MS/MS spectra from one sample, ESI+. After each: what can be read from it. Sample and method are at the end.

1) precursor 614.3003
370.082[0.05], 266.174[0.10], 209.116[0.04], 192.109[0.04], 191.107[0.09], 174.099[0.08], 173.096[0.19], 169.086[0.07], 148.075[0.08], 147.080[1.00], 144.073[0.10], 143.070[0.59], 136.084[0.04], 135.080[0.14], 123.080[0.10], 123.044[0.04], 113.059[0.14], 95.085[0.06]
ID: By mass alone: 169.086 C9H13O3+, 143.070 C7H11O3+, 135.080 C9H11O+, 123.080 C8H11O+, 113.059 C6H9O2+, 95.085 C7H11+. RT 5.0 min.

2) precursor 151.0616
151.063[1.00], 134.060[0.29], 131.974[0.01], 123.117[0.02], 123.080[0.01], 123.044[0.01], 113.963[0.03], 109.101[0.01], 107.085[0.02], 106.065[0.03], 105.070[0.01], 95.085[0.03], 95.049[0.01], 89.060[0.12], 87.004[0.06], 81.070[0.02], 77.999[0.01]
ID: By mass alone: 106.065 C7H8N+, 89.060 C4H9O2+, 81.070 C6H9+. RT 5.0 min.

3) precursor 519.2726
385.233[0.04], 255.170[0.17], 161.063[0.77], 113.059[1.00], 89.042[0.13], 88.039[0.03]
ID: By mass alone: 113.059 C6H9O2+. RT 5.1 min.

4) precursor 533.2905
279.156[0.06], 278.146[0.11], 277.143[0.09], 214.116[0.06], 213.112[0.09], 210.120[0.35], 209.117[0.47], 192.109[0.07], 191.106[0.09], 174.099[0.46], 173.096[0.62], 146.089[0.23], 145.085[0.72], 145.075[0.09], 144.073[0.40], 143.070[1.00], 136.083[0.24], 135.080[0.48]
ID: By mass alone: 145.085 C7H13O3+, 143.070 C7H11O3+, 135.080 C9H11O+. RT 5.1 min.

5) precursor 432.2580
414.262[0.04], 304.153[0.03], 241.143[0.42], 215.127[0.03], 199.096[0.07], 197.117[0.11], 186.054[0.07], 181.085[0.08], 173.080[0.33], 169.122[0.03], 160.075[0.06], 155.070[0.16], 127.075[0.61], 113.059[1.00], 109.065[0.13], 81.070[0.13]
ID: Tentative composition C21H38NO8+. Confidence 0.59. RT 5.1 min.
Assigned peaks: 81.070 C6H9+ | 109.065 C7H9O+ | 113.059 C6H9O2+ | 127.075 C7H11O2+ | 155.070 C8H11O3+ | 160.075 C10H10NO+ | 173.080 C8H13O4+ | 181.085 C10H13O3+ | 186.054 C11H8NO2+ | 197.117 C11H17O3+ | 199.096 C10H15O4+ | 241.143 C13H21O4+

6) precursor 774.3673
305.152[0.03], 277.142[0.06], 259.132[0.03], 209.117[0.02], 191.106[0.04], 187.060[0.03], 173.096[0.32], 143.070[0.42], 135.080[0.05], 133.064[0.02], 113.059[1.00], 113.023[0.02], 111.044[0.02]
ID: Tentative composition C40H56NO14+. Confidence 0.65. RT 5.2 min.
Assigned peaks: 113.059 C6H9O2+ | 135.080 C9H11O+ | 143.070 C7H11O3+ | 173.096 C12H13O+ | 191.106 C12H15O2+ | 277.142 C16H21O4+

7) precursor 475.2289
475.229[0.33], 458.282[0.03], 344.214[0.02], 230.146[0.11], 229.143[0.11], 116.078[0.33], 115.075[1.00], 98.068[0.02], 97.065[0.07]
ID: Tentative composition C24H36NaO8+. This ion alone may not settle the call. Confidence 0.68. RT 5.3 min.
Assigned peaks: 97.065 C6H9O+ | 115.075 C6H11O2+ | 229.143 C12H21O4+ | 475.229 C24H36NaO8+ precursor

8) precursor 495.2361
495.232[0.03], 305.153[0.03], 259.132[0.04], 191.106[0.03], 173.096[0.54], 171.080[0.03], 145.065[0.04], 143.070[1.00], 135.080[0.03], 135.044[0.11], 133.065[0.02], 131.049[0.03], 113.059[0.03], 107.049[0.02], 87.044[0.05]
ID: [M+H-H2O]+ of C29H36O8; best candidate, uncertain: C=C(C)C(=O)OCC(O)COc1ccc(C(C)(C)c2ccc(OCC(O)COC(=O)C(=C)C)cc2)cc1. Likely class: Benzene and substituted derivatives. Confidence 0.64. RT 5.3 min.
Chance of each structure: C=C(C)C(=O)OCC(O)COc1ccc(C(C)(C)c2ccc(OCC(O)COC(=O)C(=C)C)cc2)cc1 as [M+H-H2O]+ 0.64 | C=C(C)C(=O)OCC(O)COc1ccccc1C(CC)c1ccccc1OCC(O)COC(=O)C(=C)C as [M+H-H2O]+ 0.05 | C=C(C)C(=O)OCC(O)COc1ccc(C(C)(C)c2ccccc2OCC(O)COC(=O)C(=C)C)cc1 as [M+H-H2O]+ 0.04 | C=C(C)C(=O)OCC=COc1ccc(C(C)(C)c2ccc(OCC(O)COC(=O)C(=C)C)cc2)cc1 as [M+H]+ (in silico) 0.03 | C=C(C)C(=O)OCC(O)COc1ccc(C(CC)c2ccc(OCC(O)COC(=O)C(=C)C)cc2)cc1 as [M+H-H2O]+ 0.03 | none of these 0.21
Assigned peaks: 87.044 C4H7O2+ | 135.044 C8H7O2+ | 143.070 C7H11O3+ | 173.096 C12H13O+ | 259.132 C16H19O3+ | 495.232 C29H35O7+ precursor

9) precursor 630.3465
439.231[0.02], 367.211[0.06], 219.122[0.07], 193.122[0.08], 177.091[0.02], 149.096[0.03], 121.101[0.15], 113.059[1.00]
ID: Formula candidates: C31H52NO12+ (96% of fragment height). Top candidate: [M+NH4]+ of C31H48O12. If C31H52NO12+: fragments: 367.211 C20H31O6+, 219.122 C10H19O5+, 193.122 C12H17O2+, 121.101 C9H13+, 113.059 C6H9O2+. RT 5.4 min.

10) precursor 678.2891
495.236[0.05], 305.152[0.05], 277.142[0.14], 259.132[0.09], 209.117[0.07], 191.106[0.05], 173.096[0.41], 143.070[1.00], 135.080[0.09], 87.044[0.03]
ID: By mass alone: 143.070 C7H11O3+, 135.080 C9H11O+. Formula candidates: C37H44NO11+ (100% of fragment height). RT 5.5 min.

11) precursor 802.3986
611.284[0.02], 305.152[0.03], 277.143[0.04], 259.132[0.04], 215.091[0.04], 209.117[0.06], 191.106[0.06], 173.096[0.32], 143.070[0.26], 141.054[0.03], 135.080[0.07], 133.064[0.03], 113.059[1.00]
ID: By mass alone: 143.070 C7H11O3+, 135.080 C9H11O+, 113.059 C6H9O2+. RT 5.5 min.

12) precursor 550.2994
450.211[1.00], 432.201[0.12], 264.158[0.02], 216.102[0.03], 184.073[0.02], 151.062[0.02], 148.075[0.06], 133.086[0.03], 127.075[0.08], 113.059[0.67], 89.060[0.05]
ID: Formula candidates: C29H44NO9+ (97% of fragment height). If C29H44NO9+: fragments: 450.211 C23H32NO8+, 432.201 C23H30NO7+, 127.075 C7H11O2+, 113.059 C6H9O2+, 89.060 C4H9O2+. RT 5.7 min.

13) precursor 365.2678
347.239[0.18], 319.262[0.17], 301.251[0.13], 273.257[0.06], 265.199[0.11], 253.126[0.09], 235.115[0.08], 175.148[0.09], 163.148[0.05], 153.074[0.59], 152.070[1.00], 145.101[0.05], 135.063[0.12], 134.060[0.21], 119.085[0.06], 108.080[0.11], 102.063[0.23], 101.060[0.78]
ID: Composition C22H37O4+; not identified further. This scan alone may not settle the call. Some main peaks are unassigned, so the spectrum may be mixed. RT 5.7 min.

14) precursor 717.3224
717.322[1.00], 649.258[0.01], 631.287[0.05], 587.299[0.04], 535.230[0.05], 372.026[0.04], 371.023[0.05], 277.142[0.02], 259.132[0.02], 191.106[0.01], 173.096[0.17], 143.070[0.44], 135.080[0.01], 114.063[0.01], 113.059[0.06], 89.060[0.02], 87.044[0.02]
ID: By mass alone: 143.070 C7H11O3+, 113.059 C6H9O2+, 87.044 C4H7O2+. Formula candidates: C39H50NaO11+ (91% of fragment height). RT 5.8 min.

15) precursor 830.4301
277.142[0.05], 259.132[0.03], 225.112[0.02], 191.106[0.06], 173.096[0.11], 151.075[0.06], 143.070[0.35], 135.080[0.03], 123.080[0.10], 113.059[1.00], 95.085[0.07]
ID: By mass alone: 143.070 C7H11O3+, 123.080 C8H11O+, 113.059 C6H9O2+, 95.085 C7H11+. RT 5.8 min.

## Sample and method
Sample origin: Homo sapiens
MS platform: Q Exactive
Preparation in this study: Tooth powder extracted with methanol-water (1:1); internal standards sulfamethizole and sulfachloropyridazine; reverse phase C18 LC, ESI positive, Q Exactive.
Material: tooth powder
Extract: methanol-water (1:1)
Clinical group: no disease reported
Method: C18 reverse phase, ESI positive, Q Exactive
Project: phase2 1000 teeth
Repository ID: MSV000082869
